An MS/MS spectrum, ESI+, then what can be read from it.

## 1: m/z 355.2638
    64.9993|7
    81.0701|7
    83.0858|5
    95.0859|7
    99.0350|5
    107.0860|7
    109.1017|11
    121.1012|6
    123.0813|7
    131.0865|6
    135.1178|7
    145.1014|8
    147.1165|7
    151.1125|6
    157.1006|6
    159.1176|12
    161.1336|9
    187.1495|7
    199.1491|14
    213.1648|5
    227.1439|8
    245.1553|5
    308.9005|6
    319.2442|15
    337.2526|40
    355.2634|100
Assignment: [M+H-2H2O]+ of C24H38O4; probably 3a,7k-chenodeoxy-cholic-acid, CC(CCC(=O)O)C1CCC2C3C(=O)CC4CC(O)CCC4(C)C3CCC12C or a near isomer. (p = 0.82). Eluted at 10.9 min.
Ranked candidates for C24H38O4 [M+H-2H2O]+: 3a,7k-chenodeoxy-cholic-acid, CC(CCC(=O)O)C1CCC2C3C(=O)CC4CC(O)CCC4(C)C3CCC12C 34%; 12alpha-hydroxy-3-oxo-5beta-cholan-24-oate, CC(CCC(=O)O)C1CCC2C3CCC4CC(=O)CCC4(C)C3CC(O)C12C 7%; 3beta-Hydroxy-11-oxo-5beta-cholan-24-oic Acid, CC(CCC(=O)O)C1CCC2C3CCC4CC(O)CCC4(C)C3C(=O)CC12C 4%; CC(CCC(=O)O)C1CCC2C3CC(=O)C4CC(O)CCC4(C)C3CCC12C 4%; not listed 51%
Annotated peaks: m/z 81.0701 C6H9+; m/z 83.0858 C6H11+; m/z 95.0859 C7H11+; m/z 107.0860 C8H11+; m/z 109.1017 C8H13+; m/z 121.1012 C9H13+; m/z 123.0813 C8H11O+; m/z 131.0865 C10H11+; m/z 135.1178 C10H15+; m/z 145.1014 C11H13+; m/z 147.1165 C11H15+; m/z 151.1125 C10H15O+; m/z 157.1006 C12H13+; m/z 159.1176 C12H15+; m/z 161.1336 C12H17+; m/z 199.1491 C15H19+; m/z 213.1648 C16H21+; m/z 227.1439 C16H19O+; m/z 337.2526 C24H33O+ loss of H2O; m/z 355.2634 precursor

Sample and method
MS platform: Q Exactive
Time: 72 h
Method: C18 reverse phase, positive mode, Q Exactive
Extract: C18 SPE, methanol-water (1:1)
Run type: medium control
Medium: PSB
Treatment: no food extract (control)
Project: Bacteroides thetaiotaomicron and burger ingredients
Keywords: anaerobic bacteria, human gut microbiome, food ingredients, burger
